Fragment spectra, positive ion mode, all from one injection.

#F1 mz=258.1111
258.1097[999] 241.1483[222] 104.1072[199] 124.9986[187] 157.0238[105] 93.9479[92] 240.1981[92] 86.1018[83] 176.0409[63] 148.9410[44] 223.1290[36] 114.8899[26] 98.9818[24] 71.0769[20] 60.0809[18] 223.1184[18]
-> Tentative composition C8H21NO6P+. Retention 23 s.

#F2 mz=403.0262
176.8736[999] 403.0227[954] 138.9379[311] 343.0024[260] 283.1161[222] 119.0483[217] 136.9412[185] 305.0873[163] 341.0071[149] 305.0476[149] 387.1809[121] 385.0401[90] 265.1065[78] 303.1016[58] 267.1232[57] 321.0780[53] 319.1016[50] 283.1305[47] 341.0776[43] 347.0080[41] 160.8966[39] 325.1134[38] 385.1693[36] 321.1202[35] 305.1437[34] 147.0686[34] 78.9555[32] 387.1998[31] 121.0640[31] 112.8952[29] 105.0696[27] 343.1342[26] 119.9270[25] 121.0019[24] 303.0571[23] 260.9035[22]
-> Reads as inorganic or metal-containing ion. This scan alone may not settle the call. Estimated probability 0.60. Retention 31 s.

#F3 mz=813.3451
427.1374[999] 426.1401[568] [C34H18+•] 425.1359[399]
-> Tentative composition C44H54NaO13+. Another ion of the same compound would help confirm this. Estimated probability 0.84. Retention 32 s.

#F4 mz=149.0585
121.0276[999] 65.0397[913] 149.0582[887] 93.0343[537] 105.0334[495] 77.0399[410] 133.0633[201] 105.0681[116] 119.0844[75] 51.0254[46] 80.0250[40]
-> Mass differences fit C2H4 to 121.0276, CO2 to 105.0681. Retention 43 s.

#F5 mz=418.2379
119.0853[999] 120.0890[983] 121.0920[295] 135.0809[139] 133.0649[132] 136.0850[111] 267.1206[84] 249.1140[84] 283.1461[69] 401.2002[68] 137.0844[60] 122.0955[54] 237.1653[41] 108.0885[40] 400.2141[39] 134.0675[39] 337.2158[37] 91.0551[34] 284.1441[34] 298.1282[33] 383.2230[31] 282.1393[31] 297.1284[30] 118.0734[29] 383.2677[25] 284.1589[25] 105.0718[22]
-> By mass alone: 135.0809 C9H11O+, 119.0853 C9H11+. Retention 46 s.

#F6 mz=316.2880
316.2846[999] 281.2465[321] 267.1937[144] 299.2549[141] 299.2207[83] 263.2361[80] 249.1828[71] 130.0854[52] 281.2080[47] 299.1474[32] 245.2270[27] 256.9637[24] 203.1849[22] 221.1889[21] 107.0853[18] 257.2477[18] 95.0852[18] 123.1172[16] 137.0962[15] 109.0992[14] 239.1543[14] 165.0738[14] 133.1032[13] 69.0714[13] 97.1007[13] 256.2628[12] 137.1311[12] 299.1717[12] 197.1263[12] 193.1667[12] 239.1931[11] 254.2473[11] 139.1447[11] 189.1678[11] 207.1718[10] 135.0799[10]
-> By mass alone: 107.0853 C8H11+, 95.0852 C7H11+. Retention 49 s.

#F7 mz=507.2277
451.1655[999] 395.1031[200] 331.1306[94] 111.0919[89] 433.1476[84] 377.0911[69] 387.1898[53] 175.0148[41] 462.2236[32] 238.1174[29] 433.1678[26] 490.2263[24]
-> Mass differences fit C4H8 to 451.1655. By mass alone: 111.0919 C6H11N2+. Retention 51 s.

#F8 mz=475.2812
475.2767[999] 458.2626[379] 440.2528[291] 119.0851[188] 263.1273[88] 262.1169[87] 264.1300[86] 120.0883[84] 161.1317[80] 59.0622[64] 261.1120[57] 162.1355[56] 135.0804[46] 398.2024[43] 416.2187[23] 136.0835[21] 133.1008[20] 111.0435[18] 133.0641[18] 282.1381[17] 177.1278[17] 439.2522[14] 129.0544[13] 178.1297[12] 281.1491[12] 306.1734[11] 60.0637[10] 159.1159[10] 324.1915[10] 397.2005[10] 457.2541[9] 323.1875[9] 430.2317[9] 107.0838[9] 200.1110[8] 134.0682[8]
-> By mass alone: 161.1317 C12H17+, 135.0804 C9H11O+, 133.1008 C10H13+, 119.0851 C9H11+. Retention 57 s.

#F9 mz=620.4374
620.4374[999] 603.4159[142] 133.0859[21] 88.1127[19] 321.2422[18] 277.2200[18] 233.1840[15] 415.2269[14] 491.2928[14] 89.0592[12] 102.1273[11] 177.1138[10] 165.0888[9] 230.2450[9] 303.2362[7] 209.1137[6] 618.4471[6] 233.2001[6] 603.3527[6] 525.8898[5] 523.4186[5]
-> Tentative composition C32H62NO10+. This scan alone may not settle the call. Retention 70 s.

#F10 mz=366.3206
88.1124[999] 349.2952[122] [C19H41O5+ (NH3 lost)] 195.1214[65] [C8H19O5+] 88.0785[35] 279.0926[29]
-> Tentative composition C19H44NO5+. Estimated probability 0.55. Retention 91 s.

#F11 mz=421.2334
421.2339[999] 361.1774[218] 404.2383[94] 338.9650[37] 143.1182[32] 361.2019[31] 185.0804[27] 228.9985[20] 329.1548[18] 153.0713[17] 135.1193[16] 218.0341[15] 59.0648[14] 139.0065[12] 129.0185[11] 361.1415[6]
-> By mass alone: 143.1182 C7H15N2O+, 129.0185 C5H5O4+. Retention 92 s.

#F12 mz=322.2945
305.2668[999] [C17H37O4+ (NH3 lost)] 151.0956[497] [C6H15O4+] 89.0575[181] 287.2371[155] 305.2108[112] 133.0819[89] 262.9809[81] 304.2207[80] 104.9942[79] 305.2387[64] 269.1135[60] 305.0323[48] 171.1202[48] 57.0704[47] [C4H9+] 85.1006[42] [C6H13+] 201.9837[39] 133.0646[32] 262.9731[30] 239.1499[28] 55.0551[20]
-> Tentative composition C17H40NO4+. This spectrum alone may not be enough to confirm it. Estimated probability 0.56. Retention 94 s.
Ranked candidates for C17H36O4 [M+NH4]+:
2-[2-(2-undecoxyethoxy)ethoxy]ethanol, CCCCCCCCCCCOCCOCCOCCO 0.38
other 0.62

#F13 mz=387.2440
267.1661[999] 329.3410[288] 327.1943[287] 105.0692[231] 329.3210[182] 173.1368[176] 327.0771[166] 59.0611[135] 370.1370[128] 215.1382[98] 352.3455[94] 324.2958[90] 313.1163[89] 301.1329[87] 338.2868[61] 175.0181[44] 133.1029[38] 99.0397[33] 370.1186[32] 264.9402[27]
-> By mass alone: 105.0692 C8H9+, 59.0611 C2H7N2+. Retention 94 s.

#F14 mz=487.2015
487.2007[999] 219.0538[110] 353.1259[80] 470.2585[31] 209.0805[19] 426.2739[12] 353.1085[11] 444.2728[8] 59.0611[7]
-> Ranked ion formulas (unconfirmed): C24H31N4O5S+, score 0.08. By mass alone: 59.0611 C2H7N2+. Retention 114 s.

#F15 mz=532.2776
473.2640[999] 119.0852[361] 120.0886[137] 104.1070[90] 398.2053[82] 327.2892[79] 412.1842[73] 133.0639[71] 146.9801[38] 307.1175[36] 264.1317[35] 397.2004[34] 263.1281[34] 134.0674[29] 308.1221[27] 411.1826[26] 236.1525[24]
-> By mass alone: 119.0852 C9H11+, 104.1070 C5H14NO+. Retention 127 s.

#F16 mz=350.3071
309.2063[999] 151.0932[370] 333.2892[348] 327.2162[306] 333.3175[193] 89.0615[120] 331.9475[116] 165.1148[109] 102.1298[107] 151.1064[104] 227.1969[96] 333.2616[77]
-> Tentative composition C22H40NO2+. This scan alone may not settle the call. Retention 154 s.

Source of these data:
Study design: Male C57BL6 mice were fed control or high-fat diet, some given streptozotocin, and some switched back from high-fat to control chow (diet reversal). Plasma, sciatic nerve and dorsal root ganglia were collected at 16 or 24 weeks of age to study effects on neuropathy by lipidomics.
Run type: pooled QC
Project: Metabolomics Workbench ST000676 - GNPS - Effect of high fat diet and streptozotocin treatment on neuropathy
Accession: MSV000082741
